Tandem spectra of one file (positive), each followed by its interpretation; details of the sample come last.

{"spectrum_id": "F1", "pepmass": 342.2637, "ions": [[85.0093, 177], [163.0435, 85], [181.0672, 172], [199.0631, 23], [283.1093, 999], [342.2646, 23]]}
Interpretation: Ion formula probably C19H36NO4+. This scan alone may not settle the call. Some main peaks are unassigned, so the spectrum may be mixed. Retention time: 3.7 min.

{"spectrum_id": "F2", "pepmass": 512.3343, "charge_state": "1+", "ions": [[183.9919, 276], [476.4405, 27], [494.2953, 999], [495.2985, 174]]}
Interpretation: Composition C24H51NO8P+; not identified further. This scan alone may not settle the call. Some main peaks are unassigned, so the spectrum may be mixed. Retention time: 3.7 min.

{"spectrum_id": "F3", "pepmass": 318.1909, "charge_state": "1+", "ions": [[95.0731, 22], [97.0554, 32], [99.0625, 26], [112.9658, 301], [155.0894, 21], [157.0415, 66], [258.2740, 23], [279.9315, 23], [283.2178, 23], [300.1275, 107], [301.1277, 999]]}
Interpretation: Ion formula probably C15H28NO6+. This scan alone may not settle the call. Some main peaks are unassigned, so the spectrum may be mixed. Retention time: 3.8 min.

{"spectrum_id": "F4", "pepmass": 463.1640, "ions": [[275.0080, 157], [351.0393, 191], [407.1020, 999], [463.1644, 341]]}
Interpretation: Mass differences fit C4H8 to 407.1020. Candidate ion formulas, none certain: C29H23N2O4+, score 0.26. Retention time: 4.3 min.

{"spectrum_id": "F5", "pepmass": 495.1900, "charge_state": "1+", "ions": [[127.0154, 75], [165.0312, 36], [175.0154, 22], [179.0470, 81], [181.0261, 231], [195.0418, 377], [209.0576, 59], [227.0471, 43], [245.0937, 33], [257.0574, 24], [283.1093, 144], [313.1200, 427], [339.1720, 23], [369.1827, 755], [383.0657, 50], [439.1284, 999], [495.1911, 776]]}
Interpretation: Mass differences fit C4H8 to 439.1284. Candidate ion formulas, none certain: C21H37O9P2+, score 0.82. Top candidate: [M+H]+ of C21H36O9P2. Retention time: 4.4 min.

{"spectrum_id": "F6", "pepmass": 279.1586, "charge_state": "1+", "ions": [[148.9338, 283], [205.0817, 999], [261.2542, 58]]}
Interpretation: Ion formula probably C16H23O4+. Some main peaks are unassigned, so the spectrum may be mixed. Retention time: 4.4 min.

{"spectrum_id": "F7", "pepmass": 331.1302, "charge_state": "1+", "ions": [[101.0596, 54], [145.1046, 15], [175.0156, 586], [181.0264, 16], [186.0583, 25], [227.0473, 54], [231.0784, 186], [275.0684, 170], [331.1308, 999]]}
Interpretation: Mass differences fit C4H8 to 275.0684. Ion formula probably C15H24O6P+. Retention time: 4.6 min.
Structure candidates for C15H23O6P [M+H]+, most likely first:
  CCCCOP(=O)(OCC1(CO)COC1)Oc1ccccc1 (in silico), p=0.15
  other, p=0.85

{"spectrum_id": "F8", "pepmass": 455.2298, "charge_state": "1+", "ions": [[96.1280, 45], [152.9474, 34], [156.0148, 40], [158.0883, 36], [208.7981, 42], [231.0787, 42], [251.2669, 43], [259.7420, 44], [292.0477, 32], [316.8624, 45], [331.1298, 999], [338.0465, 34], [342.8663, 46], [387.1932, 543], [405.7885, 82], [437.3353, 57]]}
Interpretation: Ion C25H27N8O+, likely [M+H]+ of C25H26N8O; structure open. This scan alone may not settle the call. Retention time: 4.6 min.

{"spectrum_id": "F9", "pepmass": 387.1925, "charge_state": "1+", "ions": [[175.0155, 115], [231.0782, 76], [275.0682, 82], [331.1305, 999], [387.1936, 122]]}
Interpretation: Mass differences fit C4H8 to 331.1305. Ion formula probably C22H23N6O+. Possibly formed in the source. Retention time: 4.6 min.

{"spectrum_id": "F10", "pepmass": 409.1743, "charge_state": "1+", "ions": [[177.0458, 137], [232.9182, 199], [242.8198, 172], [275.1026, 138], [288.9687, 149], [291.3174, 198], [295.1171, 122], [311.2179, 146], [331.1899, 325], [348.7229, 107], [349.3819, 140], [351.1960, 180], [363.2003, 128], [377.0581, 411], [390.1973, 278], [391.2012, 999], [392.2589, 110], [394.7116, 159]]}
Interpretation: Ion formula probably C23H25N2O5+. This scan alone may not settle the call. Retention time: 4.7 min.

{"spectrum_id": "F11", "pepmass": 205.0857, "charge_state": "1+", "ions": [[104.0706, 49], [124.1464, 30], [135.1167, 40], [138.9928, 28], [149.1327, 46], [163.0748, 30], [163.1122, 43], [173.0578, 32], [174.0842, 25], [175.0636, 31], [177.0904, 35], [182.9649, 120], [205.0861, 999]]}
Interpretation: Mass differences fit CO to 177.0904, C2H2O to 163.0748. Ion formula probably C12H13O3+. This scan alone may not settle the call. Retention time: 4.9 min.

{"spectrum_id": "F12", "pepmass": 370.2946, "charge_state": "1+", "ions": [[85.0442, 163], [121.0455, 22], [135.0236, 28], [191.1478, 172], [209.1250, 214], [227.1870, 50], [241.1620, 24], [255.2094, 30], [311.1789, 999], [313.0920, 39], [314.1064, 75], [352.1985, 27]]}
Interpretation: Ion formula probably C21H40NO4+. This scan alone may not settle the call. Some main peaks are unassigned, so the spectrum may be mixed. Retention time: 5.0 min.

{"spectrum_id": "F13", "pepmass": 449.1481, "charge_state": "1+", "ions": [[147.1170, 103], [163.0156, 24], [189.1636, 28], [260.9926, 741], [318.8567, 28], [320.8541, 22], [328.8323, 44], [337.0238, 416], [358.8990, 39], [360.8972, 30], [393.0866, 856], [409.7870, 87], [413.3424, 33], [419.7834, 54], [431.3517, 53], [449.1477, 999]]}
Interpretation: Mass differences fit C4H8 to 393.0866. Low-mass fragments fit 147.1170 C11H15+. Candidate ion formulas, none certain: C19H31O8P2+, score 0.23; C20H25N4O6S+, score 0.21. Retention time: 5.0 min.

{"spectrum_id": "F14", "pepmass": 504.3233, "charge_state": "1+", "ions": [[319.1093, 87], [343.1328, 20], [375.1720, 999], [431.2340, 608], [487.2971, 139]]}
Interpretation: Mass differences fit NH3 to 487.2971. Ion formula probably C29H47NO4P+. Retention time: 5.1 min.
Structure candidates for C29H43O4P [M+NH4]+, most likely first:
  CC(C)(C)c1cc2c(c(C(C)(C)C)c1)OP(=O)(O)Oc1c(cc(C(C)(C)C)cc1C(C)(C)C)C2, p=0.47
  other, p=0.53

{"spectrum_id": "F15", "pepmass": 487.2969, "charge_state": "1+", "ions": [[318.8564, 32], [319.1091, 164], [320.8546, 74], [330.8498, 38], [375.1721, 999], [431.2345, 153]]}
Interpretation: Mass differences fit C4H8 to 431.2345. Main product ions: 375.1721 C21H28O4P+, 319.1091 C17H20O4P+. [M+H]+ of C29H43O4P; best candidate, uncertain: CC(C)(C)c1cc2c(c(C(C)(C)C)c1)OP(=O)(O)Oc1c(cc(C(C)(C)C)cc1C(C)(C)C)C2. Retention time: 5.2 min.
Structure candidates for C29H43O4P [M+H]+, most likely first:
  CC(C)(C)c1cc2c(c(C(C)(C)C)c1)OP(=O)(O)Oc1c(cc(C(C)(C)C)cc1C(C)(C)C)C2, p=0.52
  other, p=0.48

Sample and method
Organism: Homo sapiens
MS platform: LTQ Velos ETD
Study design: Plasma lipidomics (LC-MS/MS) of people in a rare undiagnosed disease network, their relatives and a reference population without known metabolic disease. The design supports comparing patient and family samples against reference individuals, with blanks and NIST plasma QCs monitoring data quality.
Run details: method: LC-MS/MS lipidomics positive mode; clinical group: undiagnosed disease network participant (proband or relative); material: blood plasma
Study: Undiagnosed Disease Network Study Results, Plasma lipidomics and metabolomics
